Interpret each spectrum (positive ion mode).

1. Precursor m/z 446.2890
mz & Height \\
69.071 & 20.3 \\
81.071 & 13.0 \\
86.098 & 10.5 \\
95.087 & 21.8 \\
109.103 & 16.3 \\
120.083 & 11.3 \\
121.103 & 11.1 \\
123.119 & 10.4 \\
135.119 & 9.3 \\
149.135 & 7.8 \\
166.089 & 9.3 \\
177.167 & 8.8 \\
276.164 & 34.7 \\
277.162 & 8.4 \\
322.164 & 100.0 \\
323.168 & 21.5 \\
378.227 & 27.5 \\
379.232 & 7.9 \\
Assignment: Mass differences fit C5H8 to 378.227. By mass alone: 95.087 C7H11+, 86.098 C5H12N+, 81.071 C6H9+, 69.071 C5H9+. Elutes at 322 s.

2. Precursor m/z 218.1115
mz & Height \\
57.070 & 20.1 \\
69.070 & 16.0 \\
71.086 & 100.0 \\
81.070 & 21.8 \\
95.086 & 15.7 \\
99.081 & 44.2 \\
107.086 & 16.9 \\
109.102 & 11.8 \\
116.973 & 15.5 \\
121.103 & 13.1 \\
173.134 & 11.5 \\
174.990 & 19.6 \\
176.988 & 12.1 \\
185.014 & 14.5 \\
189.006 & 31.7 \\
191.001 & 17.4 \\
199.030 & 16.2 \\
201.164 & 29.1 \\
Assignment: Unassigned. Elutes at 326 s.

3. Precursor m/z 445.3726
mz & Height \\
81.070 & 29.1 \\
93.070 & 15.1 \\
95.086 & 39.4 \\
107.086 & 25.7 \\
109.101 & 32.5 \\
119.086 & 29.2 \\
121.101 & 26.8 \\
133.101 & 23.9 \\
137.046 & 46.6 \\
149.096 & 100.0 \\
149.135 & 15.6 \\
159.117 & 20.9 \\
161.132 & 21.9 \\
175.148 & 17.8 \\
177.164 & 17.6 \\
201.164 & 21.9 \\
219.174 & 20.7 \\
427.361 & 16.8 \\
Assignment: Mass differences fit H2O to 427.361. By mass alone: 161.132 C12H17+, 159.117 C12H15+, 133.101 C10H13+, 121.101 C9H13+, 119.086 C9H11+, 109.101 C8H13+, 107.086 C8H11+, 95.086 C7H11+, 93.070 C7H9+, 81.070 C6H9+. Elutes at 306 s.

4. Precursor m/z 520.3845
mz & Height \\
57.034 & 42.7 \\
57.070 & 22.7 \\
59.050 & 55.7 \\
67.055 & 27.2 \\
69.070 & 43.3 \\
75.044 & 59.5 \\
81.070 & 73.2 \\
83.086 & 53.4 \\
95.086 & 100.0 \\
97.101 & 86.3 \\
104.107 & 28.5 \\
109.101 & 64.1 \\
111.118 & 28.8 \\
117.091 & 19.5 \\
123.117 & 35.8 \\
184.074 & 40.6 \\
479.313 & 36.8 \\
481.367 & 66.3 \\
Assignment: Ranked ion formulas (unconfirmed): C27H54NO8+, score 0.33. By mass alone: 123.117 C9H15+, 111.118 C8H15+, 109.101 C8H13+, 104.107 C5H14NO+, 97.101 C7H13+, 95.086 C7H11+, 83.086 C6H11+, 81.070 C6H9+, 75.044 C3H7O2+, 69.070 C5H9+, 67.055 C5H7+, 59.050 C3H7O+, 57.070 C4H9+, 57.034 C3H5O+. Often a marker: 104.107 (choline); isomers are possible. Elutes at 333 s.

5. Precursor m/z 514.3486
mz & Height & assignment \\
81.070 & 8.5 & C6H9+ \\
95.086 & 15.5 & C7H11+ \\
107.086 & 9.1 & C8H11+ \\
109.101 & 9.0 & C8H13+ \\
119.086 & 9.5 & C9H11+ \\
121.101 & 7.9 & C9H13+ \\
126.022 & 8.7 &  \\
133.101 & 10.1 & C10H13+ \\
145.103 & 7.9 &  \\
147.117 & 11.1 & C11H15+ \\
159.117 & 11.8 & C12H15+ \\
161.133 & 8.1 & C12H17+ \\
173.135 & 9.7 &  \\
185.133 & 7.2 & C14H17+ \\
187.149 & 10.9 & C14H19+ \\
199.148 & 8.5 & C15H19+ \\
462.271 & 10.2 &  \\
514.354 & 100.0 & precursor \\
Assignment: Ion formula probably C31H48NO5+. This ion alone may not settle the call. Elutes at 270 s.

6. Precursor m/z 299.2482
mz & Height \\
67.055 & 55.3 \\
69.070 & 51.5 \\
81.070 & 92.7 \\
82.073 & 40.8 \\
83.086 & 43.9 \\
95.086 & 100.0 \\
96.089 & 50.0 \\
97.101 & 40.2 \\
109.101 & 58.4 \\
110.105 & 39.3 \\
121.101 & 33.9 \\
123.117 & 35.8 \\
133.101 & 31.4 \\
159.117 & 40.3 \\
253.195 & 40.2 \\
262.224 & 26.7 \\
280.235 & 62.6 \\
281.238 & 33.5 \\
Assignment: Mass differences fit H2O to 281.238. By mass alone: 159.117 C12H15+, 133.101 C10H13+, 123.117 C9H15+, 121.101 C9H13+, 109.101 C8H13+, 97.101 C7H13+, 95.086 C7H11+, 83.086 C6H11+, 81.070 C6H9+, 69.070 C5H9+, 67.055 C5H7+. Elutes at 286 s.

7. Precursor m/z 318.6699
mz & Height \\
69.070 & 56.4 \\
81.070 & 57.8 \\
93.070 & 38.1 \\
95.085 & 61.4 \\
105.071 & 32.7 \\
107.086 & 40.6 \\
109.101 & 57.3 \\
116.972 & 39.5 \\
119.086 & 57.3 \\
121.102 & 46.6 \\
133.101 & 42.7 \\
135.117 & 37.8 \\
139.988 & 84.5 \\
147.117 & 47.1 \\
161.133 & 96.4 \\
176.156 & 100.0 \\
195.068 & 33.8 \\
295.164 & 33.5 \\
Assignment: By mass alone: 109.101 C8H13+, 107.086 C8H11+, 105.071 C8H9+, 95.085 C7H11+, 93.070 C7H9+, 81.070 C6H9+, 69.070 C5H9+. Elutes at 312 s.

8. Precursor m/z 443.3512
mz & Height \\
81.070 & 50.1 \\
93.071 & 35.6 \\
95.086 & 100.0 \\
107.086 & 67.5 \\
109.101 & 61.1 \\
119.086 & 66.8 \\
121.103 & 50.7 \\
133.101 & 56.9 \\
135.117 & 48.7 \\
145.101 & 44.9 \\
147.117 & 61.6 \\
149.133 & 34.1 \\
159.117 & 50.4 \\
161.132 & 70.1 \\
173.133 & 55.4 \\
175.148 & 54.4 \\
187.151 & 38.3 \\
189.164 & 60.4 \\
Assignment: By mass alone: 173.133 C13H17+, 161.132 C12H17+, 159.117 C12H15+, 149.133 C11H17+, 147.117 C11H15+, 145.101 C11H13+, 135.117 C10H15+, 133.101 C10H13+, 119.086 C9H11+, 109.101 C8H13+, 107.086 C8H11+, 95.086 C7H11+, 93.071 C7H9+, 81.070 C6H9+. Elutes at 265 s.

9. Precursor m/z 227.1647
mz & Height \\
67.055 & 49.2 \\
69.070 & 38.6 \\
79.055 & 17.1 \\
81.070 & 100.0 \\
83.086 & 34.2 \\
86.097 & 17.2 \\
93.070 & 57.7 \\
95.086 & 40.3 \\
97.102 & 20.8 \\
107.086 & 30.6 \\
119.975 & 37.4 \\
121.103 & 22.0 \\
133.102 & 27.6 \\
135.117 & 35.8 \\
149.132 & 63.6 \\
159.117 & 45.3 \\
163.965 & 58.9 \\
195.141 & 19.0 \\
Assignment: By mass alone: 149.132 C11H17+, 135.117 C10H15+, 107.086 C8H11+, 97.102 C7H13+, 95.086 C7H11+, 93.070 C7H9+, 83.086 C6H11+, 81.070 C6H9+, 79.055 C6H7+, 69.070 C5H9+, 67.055 C5H7+. Elutes at 323 s.

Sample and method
Sample origin: Mus musculus
Mass spectrometer: Q-Exactive
Preparation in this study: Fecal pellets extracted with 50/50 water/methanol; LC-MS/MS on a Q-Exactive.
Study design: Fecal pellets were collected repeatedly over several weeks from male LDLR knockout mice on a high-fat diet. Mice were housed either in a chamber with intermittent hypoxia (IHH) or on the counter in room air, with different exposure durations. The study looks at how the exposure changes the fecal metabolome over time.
Treatment: room air control
Setting: On counter
Medium: high-fat diet
Latitude and longitude as deposited: 32.84 N, 117.26 W
Genotype: LDLR knockout
Material: feces
Extract: 50/50 water/methanol
Time: collection 1
Cage: 4
Dose: 8 weeks
Dataset: Mouse Fecal Metabolites
Tags: Mouse, Fecal, Feces
